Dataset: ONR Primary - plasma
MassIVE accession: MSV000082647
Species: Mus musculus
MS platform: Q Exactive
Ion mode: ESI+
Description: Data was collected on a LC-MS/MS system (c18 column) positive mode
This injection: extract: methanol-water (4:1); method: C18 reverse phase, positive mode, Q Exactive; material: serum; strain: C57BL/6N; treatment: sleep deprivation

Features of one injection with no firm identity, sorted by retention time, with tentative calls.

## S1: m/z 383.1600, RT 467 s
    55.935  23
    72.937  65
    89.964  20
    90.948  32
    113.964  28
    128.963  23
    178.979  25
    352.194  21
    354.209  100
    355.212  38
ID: Formula: undetermined. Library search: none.

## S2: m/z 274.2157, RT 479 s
    88.076  14 C4H10NO+ (loss of C14H18)
    93.070  6 C7H9+ (loss of C11H19NO)
    95.086  7 C7H11+ (loss of C11H17NO)
    106.086  7
    107.086  6 C8H11+ (loss of C10H17NO)
    109.101  6 C8H13+ (loss of C10H15NO)
    119.085  7 C9H11+ (loss of C9H17NO)
    133.101  13 C10H13+ (loss of C8H15NO)
    161.133  13 C12H17+ (loss of C6H11NO)
    274.216  100 precursor
ID: Best ion formula, uncertain: C18H28NO+. A better scan would help confirm this. Estimated probability 0.76.

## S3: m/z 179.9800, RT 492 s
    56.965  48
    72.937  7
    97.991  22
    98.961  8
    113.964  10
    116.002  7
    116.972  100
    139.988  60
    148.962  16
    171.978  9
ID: Likely inorganic or metal-containing ion. Estimated probability 0.80.

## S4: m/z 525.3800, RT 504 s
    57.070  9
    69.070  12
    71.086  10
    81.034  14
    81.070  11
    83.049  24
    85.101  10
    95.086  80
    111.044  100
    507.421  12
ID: Small ions: 111.044 C6H7O2+, 95.086 C7H11+, 85.101 C6H13+, 83.049 C5H7O+, 81.070 C6H9+, 81.034 C5H5O+, 71.086 C5H11+, 69.070 C5H9+, 57.070 C4H9+. Formula candidates: C30H53O7+ (84% of fragment height). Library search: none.

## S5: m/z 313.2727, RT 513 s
    57.070  100 C4H9+
    69.070  39 C5H9+
    71.086  81 C5H11+
    81.070  20 C6H9+
    83.086  53 C6H11+
    85.101  33 C6H13+
    95.086  44 C7H11+
    97.101  18 C7H13+
    109.101  19 C8H13+
    313.273  96 precursor
ID: A weak lead: MG 16:0, C19H38O4, [M+H-H2O]+. Estimated probability 0.60.

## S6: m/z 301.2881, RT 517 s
    67.055  12 C5H7+
    81.070  30 C6H9+
    95.085  13 C7H11+
    109.101  26 C8H13+ (loss of C14H24)
    121.101  25 C9H13+ (loss of C13H24)
    129.055  27
    133.101  24 C10H13+ (loss of C12H24)
    161.132  14 C12H17+ (loss of C10H20)
    219.211  10 C16H27+ (loss of C6H10)
    301.288  100 precursor
ID: Best ion formula, uncertain: C22H37+. A better scan would help confirm this. Estimated probability 0.69.

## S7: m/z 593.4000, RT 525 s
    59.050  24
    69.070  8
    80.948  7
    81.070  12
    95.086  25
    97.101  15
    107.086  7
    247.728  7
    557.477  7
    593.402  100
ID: Small ions: 107.086 C8H11+, 97.101 C7H13+, 95.086 C7H11+, 81.070 C6H9+, 69.070 C5H9+, 59.050 C3H7O+. Formula candidates: C29H57N2O10+ (79% of fragment height); C41H53O3+ (79% of fragment height). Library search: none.

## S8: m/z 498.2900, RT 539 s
    89.060  16
    107.049  4 C7H7O+
    126.022  100 C2H8NO3S+
    133.086  10
    159.116  14 C12H15+
    171.014  17
    285.148  5
    337.251  10
    355.263  6 C24H35O2+ (loss of C2H9NO4S)
    480.278  29 C26H42NO5S+ (loss of H2O)
ID: Best ion formula, uncertain: C26H44NO6S+. Class: Steroids and steroid derivatives. Estimated probability 0.90.

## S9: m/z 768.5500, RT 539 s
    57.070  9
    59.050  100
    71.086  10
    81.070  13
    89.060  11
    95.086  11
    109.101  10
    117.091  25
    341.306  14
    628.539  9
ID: Small ions: 117.091 C6H13O2+, 109.101 C8H13+, 95.086 C7H11+, 89.060 C4H9O2+, 81.070 C6H9+, 71.086 C5H11+, 59.050 C3H7O+, 57.070 C4H9+. Formula: undetermined. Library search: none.

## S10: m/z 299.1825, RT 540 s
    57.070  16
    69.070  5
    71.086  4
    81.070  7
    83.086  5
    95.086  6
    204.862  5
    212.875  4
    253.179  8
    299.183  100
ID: Small ions: 95.086 C7H11+, 83.086 C6H11+, 81.070 C6H9+, 71.086 C5H11+, 69.070 C5H9+, 57.070 C4H9+. Formula: undetermined. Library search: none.

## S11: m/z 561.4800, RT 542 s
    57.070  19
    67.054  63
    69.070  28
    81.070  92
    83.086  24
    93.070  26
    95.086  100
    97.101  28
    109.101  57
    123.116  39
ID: Small ions: 123.116 C9H15+, 109.101 C8H13+, 97.101 C7H13+, 95.086 C7H11+, 93.070 C7H9+, 83.086 C6H11+, 81.070 C6H9+, 69.070 C5H9+, 67.054 C5H7+, 57.070 C4H9+. Formula: undetermined. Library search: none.

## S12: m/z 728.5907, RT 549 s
    57.034  31 C3H5O+
    57.070  13 C4H9+
    59.050  100 C3H7O+
    71.086  27 C5H11+
    85.101  11 C6H13+
    87.044  32 C4H7O2+
    89.060  81
    117.091  14 C6H13O2+
    133.086  38
    177.112  10
ID: Ion C38H82NO11+, likely [M+NH4]+ of C38H78O11; structure open. Class: Organooxygen compounds. Estimated probability 0.88.
Possible structures for C38H78O11 [M+NH4]+ (probability): CCCCCCCCCCCCCCCCCCOCCOCCOCCOCCOCCOCCOCCOCCOCCOCCO, p=0.11; CCCCCCCCCCCCCCOCC(C)OCC(C)OCC(C)OCC(C)OCCOCCOCCOCCOCCOCCO, p=0.10; CCCCCCCCCCCCCCCOCC(C)OCC(C)OCC(C)OCCOCCOCCOCCOCCOCCOCCO, p=0.05; CCCCCCCCCCCCOCC(C)OCC(C)OCC(C)OCC(C)OCC(C)OCC(C)OCCOCCOCCOCCO, p=0.05; CCCCCCCCCCCCCCCCOCC(C)OCC(C)OCCOCCOCCOCCOCCOCCOCCOCCO (in silico), p=0.04; something else, p=0.65

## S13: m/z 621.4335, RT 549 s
    59.050  14 C3H7O+
    115.075  3
    235.127  3
    249.109  82 C12H18NaO4+
    250.114  3
    321.204  4 C17H30NaO4+
    365.192  20 C18H30NaO6+
    461.359  3
    505.350  10 C28H50NaO6+ (loss of C6H12O2)
    621.433  100 precursor
ID: Ion C34H62NaO8+, likely [M+Na]+ of C34H62O8; structure open. A better scan would help confirm this. Estimated probability 0.88.

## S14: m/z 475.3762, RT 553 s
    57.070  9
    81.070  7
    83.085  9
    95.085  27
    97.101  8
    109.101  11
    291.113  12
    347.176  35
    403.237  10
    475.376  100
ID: Composition C30H51O4+; not identified further. A better scan would help confirm this.

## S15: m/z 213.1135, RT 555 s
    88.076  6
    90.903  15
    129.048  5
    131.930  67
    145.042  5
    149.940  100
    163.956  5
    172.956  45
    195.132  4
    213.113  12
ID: Likely inorganic or metal-containing ion. Estimated probability 0.80.

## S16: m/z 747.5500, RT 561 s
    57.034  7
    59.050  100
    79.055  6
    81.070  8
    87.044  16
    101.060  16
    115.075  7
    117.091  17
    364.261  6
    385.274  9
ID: Small ions: 117.091 C6H13O2+, 115.075 C6H11O2+, 101.060 C5H9O2+, 87.044 C4H7O2+, 81.070 C6H9+, 79.055 C6H7+, 59.050 C3H7O+, 57.034 C3H5O+. Formula: undetermined. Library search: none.

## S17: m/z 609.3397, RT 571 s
    57.034  7 C3H5O+
    59.050  100 C3H7O+
    105.980  5
    117.091  22 C6H13O2+
    323.316  6
    332.714  6
    385.945  5
    466.104  6
    486.697  6
    609.333  41 precursor
ID: Likely Cc1cc(CCC(=O)OCCOCCOCCOC(=O)CCc2cc(C)c(O)c(C(C)(C)C)c2)cc(C(C)(C)C)c1O (C34H50O8, [M+Na]+). Class: Benzene and substituted derivatives. Another ion of the same compound would help confirm this. Estimated probability 0.79.

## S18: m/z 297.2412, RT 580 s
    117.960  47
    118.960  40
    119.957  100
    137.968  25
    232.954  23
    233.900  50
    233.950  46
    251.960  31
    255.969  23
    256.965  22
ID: Best ion formula, uncertain: C18H33O3+. Some main peaks are unassigned, so the spectrum may be mixed.

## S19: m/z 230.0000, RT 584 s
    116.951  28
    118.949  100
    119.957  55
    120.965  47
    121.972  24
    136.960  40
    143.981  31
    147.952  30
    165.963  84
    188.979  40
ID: Likely inorganic or metal-containing ion. Estimated probability 0.80.

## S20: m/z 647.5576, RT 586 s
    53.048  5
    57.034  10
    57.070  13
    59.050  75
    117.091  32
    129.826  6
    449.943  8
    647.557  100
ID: Small ions: 117.091 C6H13O2+, 59.050 C3H7O+, 57.070 C4H9+, 57.034 C3H5O+. Formula candidates: C41H75O5+ (73% of fragment height); C39H76NaO5+ (73% of fragment height). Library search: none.

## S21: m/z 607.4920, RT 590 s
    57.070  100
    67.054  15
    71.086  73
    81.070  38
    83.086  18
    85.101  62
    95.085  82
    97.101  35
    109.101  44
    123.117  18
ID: Formula candidates: C37H67O6+ (81% of fragment height). If right, neutral C37H66O6, [M+H]+. Under C37H67O6+: assigned ions: 123.117 C9H15+, 109.101 C8H13+, 97.101 C7H13+, 95.085 C7H11+, 85.101 C6H13+, 83.086 C6H11+, 81.070 C6H9+, 71.086 C5H11+, 67.054 C5H7+, 57.070 C4H9+. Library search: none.

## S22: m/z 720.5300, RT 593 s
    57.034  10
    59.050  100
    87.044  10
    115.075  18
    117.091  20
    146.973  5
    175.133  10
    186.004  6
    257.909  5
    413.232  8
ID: Small ions: 117.091 C6H13O2+, 115.075 C6H11O2+, 87.044 C4H7O2+, 59.050 C3H7O+, 57.034 C3H5O+. Formula candidates: C44H70N3O5+ (71% of fragment height). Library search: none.

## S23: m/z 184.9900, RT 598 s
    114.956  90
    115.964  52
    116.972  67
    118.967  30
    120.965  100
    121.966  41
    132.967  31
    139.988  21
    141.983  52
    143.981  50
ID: Likely inorganic or metal-containing ion. Estimated probability 0.80.

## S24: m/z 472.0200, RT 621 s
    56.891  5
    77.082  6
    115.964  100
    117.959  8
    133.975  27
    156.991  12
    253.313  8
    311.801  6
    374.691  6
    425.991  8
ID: Likely inorganic or metal-containing ion. Estimated probability 0.80.

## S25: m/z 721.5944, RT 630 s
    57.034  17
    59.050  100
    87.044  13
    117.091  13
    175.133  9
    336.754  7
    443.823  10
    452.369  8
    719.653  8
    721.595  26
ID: Small ions: 87.044 C4H7O2+, 59.050 C3H7O+, 57.034 C3H5O+. Formula: undetermined. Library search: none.

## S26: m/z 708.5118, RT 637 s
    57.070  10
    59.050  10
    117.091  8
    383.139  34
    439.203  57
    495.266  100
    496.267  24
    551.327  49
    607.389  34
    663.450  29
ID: Small ions: 117.091 C6H13O2+, 59.050 C3H7O+, 57.070 C4H9+. Formula: undetermined. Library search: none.

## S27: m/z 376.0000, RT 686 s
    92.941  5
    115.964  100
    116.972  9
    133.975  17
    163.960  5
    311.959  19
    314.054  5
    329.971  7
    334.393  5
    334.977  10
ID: Likely inorganic or metal-containing ion. Estimated probability 0.80.

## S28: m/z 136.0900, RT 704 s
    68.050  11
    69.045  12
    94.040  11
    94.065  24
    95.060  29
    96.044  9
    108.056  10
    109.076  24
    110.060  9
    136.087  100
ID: Formula: undetermined. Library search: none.

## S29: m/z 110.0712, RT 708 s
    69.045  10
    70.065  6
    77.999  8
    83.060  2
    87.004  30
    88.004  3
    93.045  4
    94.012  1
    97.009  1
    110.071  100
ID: Best ion formula, uncertain: C5H8N3+.

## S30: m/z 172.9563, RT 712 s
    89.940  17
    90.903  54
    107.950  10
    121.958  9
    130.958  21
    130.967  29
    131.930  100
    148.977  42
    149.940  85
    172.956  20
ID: Likely inorganic or metal-containing ion. Estimated probability 0.80.

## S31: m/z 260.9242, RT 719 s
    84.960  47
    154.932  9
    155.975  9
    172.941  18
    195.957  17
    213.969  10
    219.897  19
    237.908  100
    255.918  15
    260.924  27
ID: Likely inorganic or metal-containing ion. Estimated probability 0.80.

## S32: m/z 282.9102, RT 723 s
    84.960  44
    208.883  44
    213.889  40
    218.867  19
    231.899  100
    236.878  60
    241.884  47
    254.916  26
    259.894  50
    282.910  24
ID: Likely inorganic or metal-containing ion. Estimated probability 0.80.
